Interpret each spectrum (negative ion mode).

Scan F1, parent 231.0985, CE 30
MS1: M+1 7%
71.012, int 8 = C3H3O2-
88.039, int 17 = C3H6NO2-
102.055, int 11 = C4H8NO2-
115.003, int 34 = C4H3O4-
115.087, int 99 = C5H11N2O-
116.071, int 40 = C5H10NO2-
127.050, int 22 = C5H7N2O2-
128.034, int 20 = C5H6NO3-
143.118, int 7 = C7H15N2O- (C2O4 lost)
145.061, int 7 = C5H9N2O3- (C4H6O2 lost)
187.108, int 66 = C8H15N2O3- (CO2 lost)
195.078, int 9
213.088, int 23
231.099, int 100 = C9H15N2O5- precursor
Best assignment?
[M-H]- of C9H16N2O5; a weak lead is H-val-asp-oh, CC(C)C(N)C(=O)NC(CC(=O)O)C(=O)O or something close to it. Likely class: Carboxylic acids and derivatives. (p = 0.63). Retention 8.2 min.
Chance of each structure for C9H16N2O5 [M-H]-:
- 0.63 H-val-asp-oh, CC(C)C(N)C(=O)NC(CC(=O)O)C(=O)O
- 0.37 none of these

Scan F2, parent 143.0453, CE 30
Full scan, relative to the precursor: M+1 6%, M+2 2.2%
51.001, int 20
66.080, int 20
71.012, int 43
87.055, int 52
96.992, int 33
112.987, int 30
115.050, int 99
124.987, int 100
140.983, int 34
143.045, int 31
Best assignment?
Losses from the precursor: CO to 115.050. Small ions: 87.055 C3H7N2O-, 71.012 C3H3O2-. Retention 6.8 min.

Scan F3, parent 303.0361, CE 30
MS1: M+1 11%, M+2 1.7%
69.033, int 17 = C4H5O-
71.012, int 22 = C3H3O2-
83.013, int 20 = C4H3O2-
85.028, int 20 = C4H5O2-
95.013, int 19 = C5H3O2-
97.028, int 30 = C5H5O2-
111.008, int 20 = C5H3O3-
113.023, int 100 = C5H5O3-
125.023, int 24 = C6H5O3-
157.014, int 28 = C6H5O5-
166.997, int 23
185.009, int 49 = C7H5O6-
187.097, int 47
243.015, int 57
What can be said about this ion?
Tentative composition C11H11O10-. (p = 0.54). Retention 7.5 min.

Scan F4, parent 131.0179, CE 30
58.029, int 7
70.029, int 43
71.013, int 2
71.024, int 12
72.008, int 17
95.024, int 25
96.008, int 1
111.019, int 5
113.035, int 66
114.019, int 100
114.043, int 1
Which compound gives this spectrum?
Not annotated. The spectrum may be mixed. Retention 8.6 min.

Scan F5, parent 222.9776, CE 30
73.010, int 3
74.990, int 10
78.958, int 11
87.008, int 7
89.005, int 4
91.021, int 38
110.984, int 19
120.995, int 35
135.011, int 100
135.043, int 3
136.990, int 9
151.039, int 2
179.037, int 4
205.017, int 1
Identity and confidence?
The ion is C2H9O8P2-. Much of the strong signal is not assigned to this ion. The spectrum may be mixed. Retention 8.1 min.

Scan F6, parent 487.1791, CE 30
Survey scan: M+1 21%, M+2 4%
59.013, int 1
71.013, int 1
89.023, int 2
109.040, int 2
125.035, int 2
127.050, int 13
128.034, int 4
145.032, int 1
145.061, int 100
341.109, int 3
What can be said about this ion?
Formula candidates: C21H31N2O9S-, score 0.08. Retention 8.4 min.

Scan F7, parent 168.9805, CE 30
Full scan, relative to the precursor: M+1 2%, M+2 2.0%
71.013, int 39 = C3H3O2- (H2O4S lost)
78.958, int 7
80.964, int 10 = HO3S- (C3H4O3 lost)
87.007, int 1
150.970, int 59 = C3H3O5S- (H2O lost)
168.981, int 100 = C3H5O6S- precursor
Identity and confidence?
[M-H]- of C3H6O6S, probably 3-sulfolactic acid, O=C(O)C(O)CS(=O)(=O)O. (p = 0.77). Retention 9.0 min.
Chance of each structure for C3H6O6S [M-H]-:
- 0.77 3-sulfolactic acid, O=C(O)C(O)CS(=O)(=O)O
- 0.23 none of these

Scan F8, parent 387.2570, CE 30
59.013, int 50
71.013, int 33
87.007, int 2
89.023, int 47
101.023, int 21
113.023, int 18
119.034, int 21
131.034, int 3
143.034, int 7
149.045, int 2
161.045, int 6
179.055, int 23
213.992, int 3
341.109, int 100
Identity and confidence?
Small ions: 113.023 C5H5O3-, 101.023 C4H5O3-, 89.023 C3H5O3-, 71.013 C3H3O2-, 59.013 C2H3O2-. Possible markers: 113.023 (hexuronic acid or hexose fragment), 89.023 (lactate). The spectrum may be mixed. Retention 8.3 min.

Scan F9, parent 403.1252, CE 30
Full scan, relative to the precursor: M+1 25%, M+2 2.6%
59.012, int 4 = C2H3O2-
71.013, int 2
87.008, int 100 = C3H3O3-
89.023, int 2
What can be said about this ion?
Likely formula C17H24O11 ([M-H]-, ion C17H23O11-). (p = 0.83). Retention 7.3 min.

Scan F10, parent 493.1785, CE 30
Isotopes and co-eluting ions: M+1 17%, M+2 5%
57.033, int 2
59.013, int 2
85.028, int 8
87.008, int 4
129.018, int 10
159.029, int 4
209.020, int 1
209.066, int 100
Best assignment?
Formula candidates: C18H29N4O12-, score 0.20. Small ions: 85.028 C4H5O2-. Retention 8.0 min.

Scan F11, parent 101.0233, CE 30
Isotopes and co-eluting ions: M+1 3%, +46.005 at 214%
50.018, int 22
59.013, int 81 = C2H3O2- (C2H2O lost)
73.028, int 100 = C3H5O2- (CO lost)
101.023, int 83 = C4H5O3- precursor
Annotation?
Tentative composition C4H5O3-. (p = 0.89). Retention 8.9 min.

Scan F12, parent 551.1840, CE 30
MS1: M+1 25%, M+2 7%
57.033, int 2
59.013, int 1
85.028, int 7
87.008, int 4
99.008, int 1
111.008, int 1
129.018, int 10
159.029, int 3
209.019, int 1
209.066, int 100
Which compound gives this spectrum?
Formula candidates: C30H32O8P-, score 0.28. Small ions: 85.028 C4H5O2-. Retention 8.3 min.

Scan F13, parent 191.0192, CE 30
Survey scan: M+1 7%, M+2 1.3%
57.033, int 3
59.013, int 2
72.992, int 8 = C2HO3-
73.028, int 5 = C3H5O2-
85.028, int 30 = C4H5O2-
87.008, int 20 = C3H3O3-
99.008, int 1
101.023, int 2
111.008, int 100 = C5H3O3- (CH4O4 lost)
117.018, int 13 = C4H5O4- (C2H2O3 lost)
129.018, int 12 = C5H5O4- (CH2O3 lost)
154.998, int 13
173.008, int 21 = C6H5O6- (H2O lost)
191.019, int 23 = C6H7O7- precursor
Annotation?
[M-H]- of C6H8O7; probably Citric acid, O=C(O)CC(O)(CC(=O)O)C(=O)O or a near isomer. (p = 0.81). Retention 9.1 min.
Chance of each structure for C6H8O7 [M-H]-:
- 0.46 Citric acid, O=C(O)CC(O)(CC(=O)O)C(=O)O
- 0.54 none of these

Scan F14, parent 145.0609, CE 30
51.238, int 26
82.700, int 28
93.398, int 27
99.007, int 29 = C4H3O3- (CH6N2 lost)
127.051, int 63 = C5H7N2O2- (H2O lost)
145.061, int 100 = C5H9N2O3- precursor
Best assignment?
[M-H]- of C5H10N2O3; a weak lead is Glutamine, NC(=O)CCC(N)C(=O)O or something close to it. This scan alone may not settle the call. (p = 0.55). Retention 9.0 min.
Chance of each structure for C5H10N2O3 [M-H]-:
- 0.46 Glutamine, NC(=O)CCC(N)C(=O)O
- 0.05 Ala-gly, CC(N)C(=O)NCC(=O)O
- 0.49 none of these

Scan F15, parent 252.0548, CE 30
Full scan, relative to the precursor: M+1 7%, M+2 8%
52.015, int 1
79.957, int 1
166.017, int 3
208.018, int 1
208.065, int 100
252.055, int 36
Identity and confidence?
Reads as calcium adduct ion (CaC10H14NO4-). (p = 0.55). Retention 7.8 min.

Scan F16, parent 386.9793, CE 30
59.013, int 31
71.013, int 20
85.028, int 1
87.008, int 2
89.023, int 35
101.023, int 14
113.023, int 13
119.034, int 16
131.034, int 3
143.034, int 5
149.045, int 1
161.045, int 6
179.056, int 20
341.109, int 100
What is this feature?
Small ions: 113.023 C5H5O3-, 101.023 C4H5O3-, 89.023 C3H5O3-, 71.013 C3H3O2-, 59.013 C2H3O2-. Possible markers: 89.023 (lactate). The spectrum may be mixed. Retention 8.3 min.

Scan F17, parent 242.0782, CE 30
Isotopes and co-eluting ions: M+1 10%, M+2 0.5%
52.018, int 2
96.008, int 100 = C4H2NO2-
109.040, int 3
113.035, int 76 = C4H5N2O2- (piece *NC(CC#N)C(=O)O)
127.050, int 46 = C5H7N2O2-
127.087, int 9 = C6H11N2O-
128.034, int 60 = C5H6NO3- (piece *C(=O)CCC(N)C(=O)O)
145.061, int 22 = C5H9N2O3- (C4H3NO2 lost)
153.066, int 5 = C7H9N2O2- (C2H3NO3 lost)
171.077, int 23 = C7H11N2O3- (C2HNO2 lost)
179.046, int 5 = C8H7N2O3- (CH5NO2 lost)
206.057, int 21 = C9H8N3O3- (2 H2O lost)
224.068, int 33
242.078, int 17 = C9H12N3O5- precursor
Which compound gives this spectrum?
[M-H]- of C9H13N3O5, probably gamma-Glutamyl-beta-cyanoalanine, N#CCC(NC(=O)CCC(N)C(=O)O)C(=O)O. (p = 0.81). Retention 9.0 min.
Chance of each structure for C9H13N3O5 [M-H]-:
- 0.81 gamma-Glutamyl-beta-cyanoalanine, N#CCC(NC(=O)CCC(N)C(=O)O)C(=O)O
- 0.19 none of these

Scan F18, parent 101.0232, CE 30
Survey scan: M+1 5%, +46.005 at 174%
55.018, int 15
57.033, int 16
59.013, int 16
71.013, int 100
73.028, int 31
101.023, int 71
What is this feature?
Losses from the precursor: CO to 73.028, CH2O to 71.013, C2H2O to 59.013, CO2 to 57.033. Small ions: 73.028 C3H5O2-, 71.013 C3H3O2-, 59.013 C2H3O2-, 57.033 C3H5O-, 55.018 C3H3O-. Retention 8.2 min.

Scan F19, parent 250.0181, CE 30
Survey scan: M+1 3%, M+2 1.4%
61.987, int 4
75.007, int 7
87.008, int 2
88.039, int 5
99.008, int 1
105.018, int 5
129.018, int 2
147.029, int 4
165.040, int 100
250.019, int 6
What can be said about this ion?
Small ions: 88.039 C3H6NO2-, 75.007 C2H3O3-. Retention 8.9 min.

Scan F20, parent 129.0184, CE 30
55.018, int 37 = C3H3O- (C2H2O3 lost)
57.033, int 12 = C3H5O- (C2O3 lost)
67.018, int 30 = C4H3O- (CH2O3 lost)
83.032, int 10
85.028, int 100 = C4H5O2- (CO2 lost)
101.023, int 35 = C4H5O3- (CO lost)
116.135, int 5
Best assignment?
The ion is C5H5O4-. This scan alone may not settle the call. (p = 0.94) The spectrum may be mixed. Retention 8.7 min.

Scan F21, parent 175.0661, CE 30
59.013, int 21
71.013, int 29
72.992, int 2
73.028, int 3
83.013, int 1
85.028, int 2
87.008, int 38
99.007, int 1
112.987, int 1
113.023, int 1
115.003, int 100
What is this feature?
Unknown. The spectrum may be mixed. Retention 7.7 min.

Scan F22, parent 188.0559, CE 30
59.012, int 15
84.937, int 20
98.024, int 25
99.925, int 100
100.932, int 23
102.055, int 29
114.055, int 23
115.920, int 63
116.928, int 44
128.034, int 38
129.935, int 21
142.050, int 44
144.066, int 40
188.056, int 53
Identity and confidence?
The ion is C7H10NO5-. Much of the strong signal is not assigned to this ion. The spectrum may be mixed. Retention 8.3 min.

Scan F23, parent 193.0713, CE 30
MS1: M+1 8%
59.013, int 15 = C2H3O2-
69.033, int 24 = C4H5O-
71.013, int 2 = C3H3O2-
72.992, int 2 = C2HO3-
73.028, int 2 = C3H5O2-
75.008, int 4 = C2H3O3-
85.028, int 5 = C4H5O2-
94.980, int 2
97.028, int 1
105.018, int 4 = C3H5O4- (C4H8O2 lost)
115.039, int 16 = C5H7O3- (C2H6O3 lost)
129.055, int 1
175.061, int 37 = C7H11O5- (H2O lost)
193.071, int 100 = C7H13O6- precursor
Which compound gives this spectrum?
Tentative composition C7H13O6-. (p = 0.70). Retention 7.9 min.
Chance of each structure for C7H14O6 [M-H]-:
- 0.28 2,4,6,7-tetrahydroxyheptanoic acid, O=C(O)C(O)CC(O)CC(O)CO
- 0.09 3,5,6,7-tetrahydroxyheptanoic acid, O=C(O)CC(O)CC(O)C(O)CO
- 0.08 4,5,6,7-tetrahydroxyheptanoic acid, O=C(O)CCC(O)C(O)C(O)CO
- 0.06 2,5,6,7-tetrahydroxyheptanoic acid, O=C(O)C(O)CCC(O)C(O)CO
- 0.03 2,3,4,6-tetrahydroxy-5-methylhexanoic acid, CC(CO)C(O)C(O)C(O)C(=O)O
- 0.46 none of these

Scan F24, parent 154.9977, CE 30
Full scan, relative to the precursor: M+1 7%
55.018, int 67 = C3H3O- (C3O4 lost)
71.013, int 16 = C3H3O2- (C3O3 lost)
83.013, int 55 = C4H3O2- (C2O3 lost)
111.008, int 1
123.891, int 1
127.003, int 8 = C5H3O4- (CO lost)
154.998, int 100 = C6H3O5- precursor
What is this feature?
Likely formula C6H4O5 ([M-H]-, ion C6H3O5-). This scan alone may not settle the call. (p = 0.88). Retention 7.4 min.

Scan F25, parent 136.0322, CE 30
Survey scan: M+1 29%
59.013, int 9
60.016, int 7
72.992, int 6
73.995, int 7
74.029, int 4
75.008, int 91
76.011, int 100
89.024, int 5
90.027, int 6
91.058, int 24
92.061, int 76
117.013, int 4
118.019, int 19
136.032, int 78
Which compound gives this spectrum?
Tentative composition C4H7O5-. What was isolated is the M+1 isotope of that ion. Retention 9.1 min.

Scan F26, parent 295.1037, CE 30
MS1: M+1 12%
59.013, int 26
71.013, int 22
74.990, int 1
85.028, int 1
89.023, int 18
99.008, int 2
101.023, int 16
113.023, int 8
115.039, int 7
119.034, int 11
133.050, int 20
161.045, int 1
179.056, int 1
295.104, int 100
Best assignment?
Losses from the precursor: C6H10O5 to 133.050, C6H12O6 to 115.039. Small ions: 115.039 C5H7O3-, 113.023 C5H5O3-, 101.023 C4H5O3-, 99.008 C4H3O3-, 89.023 C3H5O3-, 71.013 C3H3O2-, 59.013 C2H3O2-. Possible markers: 113.023 (hexuronic acid or hexose fragment), 89.023 (lactate). Retention 8.1 min.

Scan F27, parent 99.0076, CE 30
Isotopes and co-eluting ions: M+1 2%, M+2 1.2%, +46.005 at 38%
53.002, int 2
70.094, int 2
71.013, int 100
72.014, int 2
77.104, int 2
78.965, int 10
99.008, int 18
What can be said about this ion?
Losses from the precursor: CO to 71.013. Small ions: 71.013 C3H3O2-. Retention 7.5 min.

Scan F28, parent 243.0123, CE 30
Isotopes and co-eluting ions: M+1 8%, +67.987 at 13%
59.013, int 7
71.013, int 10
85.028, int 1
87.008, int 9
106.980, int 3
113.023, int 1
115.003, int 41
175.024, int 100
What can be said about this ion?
Small ions: 115.003 C4H3O4-, 87.008 C3H3O3-, 71.013 C3H3O2-, 59.013 C2H3O2-. Retention 7.6 min.

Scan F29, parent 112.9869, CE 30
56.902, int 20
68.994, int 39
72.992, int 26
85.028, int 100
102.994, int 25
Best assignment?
Small ions: 72.992 C2HO3-. The spectrum may be mixed. Retention 7.1 min.

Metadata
Sample origin: Arabidopsis thaliana
Instrument: Thermo Q Exactive HF hybrid Orbitrap
Preparation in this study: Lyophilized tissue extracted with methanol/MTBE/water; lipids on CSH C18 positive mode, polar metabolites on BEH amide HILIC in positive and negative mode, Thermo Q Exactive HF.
Material: plant tissue
Method: HILIC amide, negative mode
Dataset: Arabidopsis Nit1 knockout metabolomics
